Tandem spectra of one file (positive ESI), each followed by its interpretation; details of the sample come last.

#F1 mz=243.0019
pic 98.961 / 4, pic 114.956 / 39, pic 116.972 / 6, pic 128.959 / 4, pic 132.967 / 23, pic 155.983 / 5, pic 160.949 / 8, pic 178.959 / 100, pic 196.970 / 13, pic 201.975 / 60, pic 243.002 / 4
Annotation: Likely inorganic or metal-containing ion. Confidence 0.80. RT 12.1 min.

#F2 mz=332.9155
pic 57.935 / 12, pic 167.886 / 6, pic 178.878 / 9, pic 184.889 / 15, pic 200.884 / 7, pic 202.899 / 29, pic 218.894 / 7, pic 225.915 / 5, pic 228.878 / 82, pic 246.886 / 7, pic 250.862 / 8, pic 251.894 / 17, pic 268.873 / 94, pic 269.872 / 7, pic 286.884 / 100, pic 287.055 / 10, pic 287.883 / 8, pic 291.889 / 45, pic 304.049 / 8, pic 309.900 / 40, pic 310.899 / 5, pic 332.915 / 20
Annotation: Likely inorganic or metal-containing ion. Confidence 0.80. RT 12.1 min.

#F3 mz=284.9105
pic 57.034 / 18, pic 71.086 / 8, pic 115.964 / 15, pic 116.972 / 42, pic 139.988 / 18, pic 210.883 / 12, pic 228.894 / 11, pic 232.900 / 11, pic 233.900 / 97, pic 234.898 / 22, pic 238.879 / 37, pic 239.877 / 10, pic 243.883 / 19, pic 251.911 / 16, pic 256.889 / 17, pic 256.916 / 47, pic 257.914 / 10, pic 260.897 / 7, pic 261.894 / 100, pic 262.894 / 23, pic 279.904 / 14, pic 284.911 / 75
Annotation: Likely inorganic or metal-containing ion. Confidence 0.80. RT 12.1 min.

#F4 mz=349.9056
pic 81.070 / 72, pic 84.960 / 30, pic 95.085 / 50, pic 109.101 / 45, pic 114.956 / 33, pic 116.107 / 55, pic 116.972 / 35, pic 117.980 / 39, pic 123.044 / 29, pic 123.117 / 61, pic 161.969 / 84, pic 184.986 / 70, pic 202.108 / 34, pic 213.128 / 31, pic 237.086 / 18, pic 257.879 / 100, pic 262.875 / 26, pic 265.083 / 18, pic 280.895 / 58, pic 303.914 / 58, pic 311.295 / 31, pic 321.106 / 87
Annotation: Likely inorganic or metal-containing ion. This scan alone may not settle the call. Confidence 0.78. RT 12.2 min.

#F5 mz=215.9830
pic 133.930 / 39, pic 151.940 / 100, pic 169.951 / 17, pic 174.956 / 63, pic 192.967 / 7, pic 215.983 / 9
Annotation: Likely inorganic or metal-containing ion. Confidence 0.80. RT 12.2 min.

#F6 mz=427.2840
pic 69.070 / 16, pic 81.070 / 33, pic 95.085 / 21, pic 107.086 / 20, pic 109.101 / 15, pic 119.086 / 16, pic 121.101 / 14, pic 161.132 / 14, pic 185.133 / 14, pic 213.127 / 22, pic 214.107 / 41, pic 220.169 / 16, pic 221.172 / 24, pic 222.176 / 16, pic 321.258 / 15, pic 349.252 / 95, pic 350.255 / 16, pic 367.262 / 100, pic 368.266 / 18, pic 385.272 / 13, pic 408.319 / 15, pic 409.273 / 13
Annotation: Ion formula probably C27H39O4+. Confidence 0.81. RT 12.2 min.
Peak formulas, by exact mass: 69.070 C5H9+; 81.070 C6H9+; 95.085 C7H11+; 107.086 C8H11+; 109.101 C8H13+; 119.086 C9H11+; 121.101 C9H13+; 161.132 C12H17+; 185.133 C14H17+; 213.127 C15H17O+; 321.258 C24H33+; 349.252 C25H33O+ (loss of C2H6O3); 367.262 C25H35O2+ (loss of C2H4O2); 385.272 C25H37O3+ (loss of C2H2O); 409.273 C27H37O3+ (loss of H2O)

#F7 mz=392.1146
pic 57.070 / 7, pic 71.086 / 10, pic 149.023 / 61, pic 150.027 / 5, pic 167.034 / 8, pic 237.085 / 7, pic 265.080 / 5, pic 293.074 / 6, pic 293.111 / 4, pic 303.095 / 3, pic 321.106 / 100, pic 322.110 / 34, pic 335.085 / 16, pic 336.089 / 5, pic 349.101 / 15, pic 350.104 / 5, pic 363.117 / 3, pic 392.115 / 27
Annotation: Fragments with one fitting formula: 71.086 C5H11+, 57.070 C4H9+. RT 12.2 min.

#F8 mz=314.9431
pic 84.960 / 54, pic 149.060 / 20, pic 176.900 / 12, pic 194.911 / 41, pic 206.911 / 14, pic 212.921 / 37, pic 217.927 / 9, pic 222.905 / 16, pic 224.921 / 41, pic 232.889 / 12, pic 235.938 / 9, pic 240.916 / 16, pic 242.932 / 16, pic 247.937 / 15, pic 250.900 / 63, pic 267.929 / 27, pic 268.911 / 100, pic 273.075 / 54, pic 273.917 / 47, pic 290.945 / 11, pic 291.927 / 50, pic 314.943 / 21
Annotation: Likely inorganic or metal-containing ion. Confidence 0.80. RT 12.2 min.

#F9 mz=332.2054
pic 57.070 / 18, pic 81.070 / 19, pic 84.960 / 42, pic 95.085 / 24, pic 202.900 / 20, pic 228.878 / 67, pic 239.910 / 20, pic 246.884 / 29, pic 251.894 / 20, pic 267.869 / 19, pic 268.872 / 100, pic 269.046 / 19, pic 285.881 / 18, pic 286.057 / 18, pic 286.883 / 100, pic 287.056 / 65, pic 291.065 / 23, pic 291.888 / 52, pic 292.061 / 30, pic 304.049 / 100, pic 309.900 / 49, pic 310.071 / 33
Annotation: Ion formula probably C16H30NO6+. This scan alone may not settle the call. Some main peaks are unassigned, so the spectrum may be mixed. RT 12.2 min.

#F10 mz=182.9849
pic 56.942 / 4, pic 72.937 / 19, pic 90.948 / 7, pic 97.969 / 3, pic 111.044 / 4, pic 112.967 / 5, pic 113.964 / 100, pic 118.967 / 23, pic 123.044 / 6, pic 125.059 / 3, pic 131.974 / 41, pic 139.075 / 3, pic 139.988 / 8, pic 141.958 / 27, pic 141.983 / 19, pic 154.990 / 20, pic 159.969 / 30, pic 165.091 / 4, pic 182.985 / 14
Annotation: Likely inorganic or metal-containing ion. Confidence 0.80. RT 12.2 min.

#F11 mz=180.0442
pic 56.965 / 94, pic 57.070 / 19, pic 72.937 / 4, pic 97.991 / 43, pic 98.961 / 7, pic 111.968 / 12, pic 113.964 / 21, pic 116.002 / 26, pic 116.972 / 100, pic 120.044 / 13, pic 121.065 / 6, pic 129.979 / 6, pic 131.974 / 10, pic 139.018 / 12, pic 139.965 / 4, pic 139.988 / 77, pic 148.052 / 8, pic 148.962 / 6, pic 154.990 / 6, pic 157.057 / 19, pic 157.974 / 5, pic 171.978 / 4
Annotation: Fragments with one fitting formula: 57.070 C4H9+. RT 12.2 min.

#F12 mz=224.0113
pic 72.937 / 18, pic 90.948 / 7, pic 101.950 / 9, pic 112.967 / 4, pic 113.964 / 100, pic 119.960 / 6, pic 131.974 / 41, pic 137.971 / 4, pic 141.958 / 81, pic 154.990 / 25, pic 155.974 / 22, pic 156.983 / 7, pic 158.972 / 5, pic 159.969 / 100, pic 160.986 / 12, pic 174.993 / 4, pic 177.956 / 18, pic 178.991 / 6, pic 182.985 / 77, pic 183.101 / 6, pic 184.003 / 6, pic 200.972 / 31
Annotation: Likely inorganic or metal-containing ion. Confidence 0.80. RT 12.2 min.

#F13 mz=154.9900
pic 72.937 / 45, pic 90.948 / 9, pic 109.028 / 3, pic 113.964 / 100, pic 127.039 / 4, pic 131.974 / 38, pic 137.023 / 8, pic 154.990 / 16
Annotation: Likely inorganic or metal-containing ion. Confidence 0.80. RT 12.2 min.

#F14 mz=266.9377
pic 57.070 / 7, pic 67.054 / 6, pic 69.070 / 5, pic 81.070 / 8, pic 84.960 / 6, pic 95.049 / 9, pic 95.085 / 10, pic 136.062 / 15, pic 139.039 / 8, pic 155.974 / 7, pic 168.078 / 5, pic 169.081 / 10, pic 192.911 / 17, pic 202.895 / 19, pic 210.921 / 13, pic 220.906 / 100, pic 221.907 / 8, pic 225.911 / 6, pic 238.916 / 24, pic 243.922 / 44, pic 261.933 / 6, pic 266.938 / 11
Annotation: Likely inorganic or metal-containing ion. Confidence 0.80. RT 12.2 min.

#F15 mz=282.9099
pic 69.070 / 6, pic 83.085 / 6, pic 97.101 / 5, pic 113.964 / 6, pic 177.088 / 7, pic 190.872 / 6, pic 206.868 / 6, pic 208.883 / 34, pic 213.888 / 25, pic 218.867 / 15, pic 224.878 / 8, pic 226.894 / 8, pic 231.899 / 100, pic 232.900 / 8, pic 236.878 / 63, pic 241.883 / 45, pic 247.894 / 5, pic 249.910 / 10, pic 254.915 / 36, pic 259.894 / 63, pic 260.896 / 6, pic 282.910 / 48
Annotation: Likely inorganic or metal-containing ion. Confidence 0.80. RT 12.2 min.

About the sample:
Organism: Alternaria
Mass spectrometer: Q Exactive
Preparation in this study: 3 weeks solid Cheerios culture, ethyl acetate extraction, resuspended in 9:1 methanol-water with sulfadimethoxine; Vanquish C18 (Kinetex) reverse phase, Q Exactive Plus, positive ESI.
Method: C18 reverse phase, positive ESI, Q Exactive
Time: 3 weeks
Material: fungal culture extract
Extract: ethyl acetate
Dataset: Chemical and Genetic Fungal Diversity
